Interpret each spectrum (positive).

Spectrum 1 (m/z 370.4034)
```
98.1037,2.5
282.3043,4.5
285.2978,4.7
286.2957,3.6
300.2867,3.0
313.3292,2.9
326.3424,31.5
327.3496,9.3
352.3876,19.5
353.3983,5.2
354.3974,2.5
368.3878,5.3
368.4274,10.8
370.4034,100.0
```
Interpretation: The ion is C24H52NO+. This scan alone may not settle the call. RT = 525 s

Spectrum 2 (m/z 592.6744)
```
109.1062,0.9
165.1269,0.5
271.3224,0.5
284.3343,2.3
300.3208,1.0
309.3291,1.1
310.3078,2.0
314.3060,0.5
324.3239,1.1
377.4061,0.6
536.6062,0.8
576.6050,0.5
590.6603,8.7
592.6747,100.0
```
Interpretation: Tentative composition C41H86N+. RT = 545 s

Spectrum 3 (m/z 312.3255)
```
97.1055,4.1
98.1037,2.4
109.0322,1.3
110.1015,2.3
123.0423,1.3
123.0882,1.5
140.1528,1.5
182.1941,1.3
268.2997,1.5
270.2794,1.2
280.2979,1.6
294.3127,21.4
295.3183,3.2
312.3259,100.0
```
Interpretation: The ion is C20H42NO+. RT = 534 s

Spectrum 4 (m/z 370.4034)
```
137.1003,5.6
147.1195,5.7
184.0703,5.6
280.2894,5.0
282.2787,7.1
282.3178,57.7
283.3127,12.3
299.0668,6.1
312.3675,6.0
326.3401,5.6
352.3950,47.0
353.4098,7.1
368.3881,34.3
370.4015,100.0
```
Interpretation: Mass differences fit H2O to 352.3950. Ranked ion formulas (unconfirmed): C24H52NO+ 0.92. Top candidate: [M+H]+ of C24H51NO. If C24H52NO+: fragments: 352.3950 C24H50N+, 282.3178 C19H40N+. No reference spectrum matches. RT = 541 s

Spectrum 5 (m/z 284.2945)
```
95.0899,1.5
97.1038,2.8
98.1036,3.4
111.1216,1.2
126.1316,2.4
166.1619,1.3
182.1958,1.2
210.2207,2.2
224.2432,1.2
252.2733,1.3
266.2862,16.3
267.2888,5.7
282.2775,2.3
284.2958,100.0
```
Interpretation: Ion C18H38NO+, likely [M+H]+ of C18H37NO; structure open. RT = 507 s

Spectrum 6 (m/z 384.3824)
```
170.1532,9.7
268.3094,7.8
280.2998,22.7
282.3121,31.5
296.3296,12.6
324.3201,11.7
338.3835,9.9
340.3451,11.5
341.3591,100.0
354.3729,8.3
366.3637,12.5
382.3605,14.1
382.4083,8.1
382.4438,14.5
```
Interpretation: The ion is C24H50NO2+. Some main peaks are unassigned, so the spectrum may be mixed. RT = 532 s

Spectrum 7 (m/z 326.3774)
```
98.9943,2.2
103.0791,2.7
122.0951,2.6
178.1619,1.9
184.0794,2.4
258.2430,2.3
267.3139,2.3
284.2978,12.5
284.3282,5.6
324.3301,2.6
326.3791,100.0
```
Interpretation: The ion is C22H48N+. This scan alone may not settle the call. RT = 499 s

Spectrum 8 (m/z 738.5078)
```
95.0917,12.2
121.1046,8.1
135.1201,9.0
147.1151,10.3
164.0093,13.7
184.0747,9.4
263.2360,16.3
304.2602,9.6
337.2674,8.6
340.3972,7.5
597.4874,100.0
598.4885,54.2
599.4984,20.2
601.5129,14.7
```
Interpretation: The ion is C41H73NO8P+. RT = 527 s

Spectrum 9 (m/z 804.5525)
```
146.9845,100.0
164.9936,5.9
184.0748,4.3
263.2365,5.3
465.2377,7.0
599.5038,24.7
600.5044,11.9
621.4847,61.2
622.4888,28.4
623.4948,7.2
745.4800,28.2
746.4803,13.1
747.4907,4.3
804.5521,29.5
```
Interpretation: Tentatively the lipid PC 36:4 (C44H80NO8P, [M+Na]+). RT = 494 s.
Peak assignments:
- m/z 146.9845 C4H4O4P+
- m/z 164.9936 C2H7NaO5P+
- m/z 263.2365 C16H32NaO+
- m/z 745.4800 C41H71NaO8P+ loss of C3H9N
- m/z 746.4803 C40H70NNaO8P+ loss of C4H10
- m/z 804.5521 precursor

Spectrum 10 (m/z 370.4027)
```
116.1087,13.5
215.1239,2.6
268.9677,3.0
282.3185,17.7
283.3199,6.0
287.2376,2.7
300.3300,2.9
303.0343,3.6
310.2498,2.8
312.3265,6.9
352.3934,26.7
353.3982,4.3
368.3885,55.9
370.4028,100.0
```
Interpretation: Mass differences fit H2O to 352.3934. Ranked ion formulas (unconfirmed): C24H52NO+ 0.91. Top candidate: [M+H]+ of C24H51NO. If C24H52NO+: peaks explained: 352.3934 C24H50N+, 312.3265 C20H42NO+, 282.3185 C19H40N+. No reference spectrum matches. RT = 537 s

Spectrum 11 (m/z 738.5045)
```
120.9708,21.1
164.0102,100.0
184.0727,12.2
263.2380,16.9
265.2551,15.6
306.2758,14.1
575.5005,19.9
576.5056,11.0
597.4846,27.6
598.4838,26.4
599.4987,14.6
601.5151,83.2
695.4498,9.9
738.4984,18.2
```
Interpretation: Tentative composition C39H74NNaO8P+. Likely class: Glycerophospholipids. RT = 500 s.
Peak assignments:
- m/z 164.0102 C2H8NNaO4P+
- m/z 263.2380 C18H31O+
- m/z 265.2551 C18H33O+
- m/z 597.4846 C37H66NaO4+

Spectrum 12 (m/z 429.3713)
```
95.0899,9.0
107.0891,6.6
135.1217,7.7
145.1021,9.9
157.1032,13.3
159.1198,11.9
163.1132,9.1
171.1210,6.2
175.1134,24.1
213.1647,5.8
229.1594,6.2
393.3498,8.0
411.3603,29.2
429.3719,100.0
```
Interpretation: The ion is C29H49O2+. This scan alone may not settle the call. RT = 515 s

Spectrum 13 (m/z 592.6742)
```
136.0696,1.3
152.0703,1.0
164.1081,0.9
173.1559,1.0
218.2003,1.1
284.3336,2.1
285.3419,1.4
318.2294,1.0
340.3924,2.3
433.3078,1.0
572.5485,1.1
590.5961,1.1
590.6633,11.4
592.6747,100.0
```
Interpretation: Tentative composition C41H86N+. RT = 513 s

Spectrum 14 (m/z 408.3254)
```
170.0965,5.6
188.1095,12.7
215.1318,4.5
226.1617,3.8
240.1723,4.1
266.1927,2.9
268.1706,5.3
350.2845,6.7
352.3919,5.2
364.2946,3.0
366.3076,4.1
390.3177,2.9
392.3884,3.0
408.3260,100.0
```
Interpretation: Mass differences fit H2O to 390.3177. No confident formula. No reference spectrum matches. RT = 533 s

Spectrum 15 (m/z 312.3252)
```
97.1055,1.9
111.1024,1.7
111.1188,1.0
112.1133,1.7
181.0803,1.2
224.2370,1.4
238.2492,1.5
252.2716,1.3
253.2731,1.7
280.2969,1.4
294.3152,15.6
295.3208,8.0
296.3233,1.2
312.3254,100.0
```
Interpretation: Ion C20H42NO+, likely [M+H]+ of C20H41NO; structure open. RT = 540 s.
Peak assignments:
- m/z 112.1133 C7H14N+
- m/z 224.2370 C15H30N+ loss of C5H12O
- m/z 252.2716 C17H34N+ loss of C3H8O
- m/z 294.3152 C20H40N+ loss of H2O
- m/z 312.3254 precursor

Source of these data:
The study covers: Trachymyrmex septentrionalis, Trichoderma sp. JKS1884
MS platform: maXis
Treatment: untreated (dry)
Time: day 4
Material: ants
Extract: dichloromethane:methanol 2:1
Data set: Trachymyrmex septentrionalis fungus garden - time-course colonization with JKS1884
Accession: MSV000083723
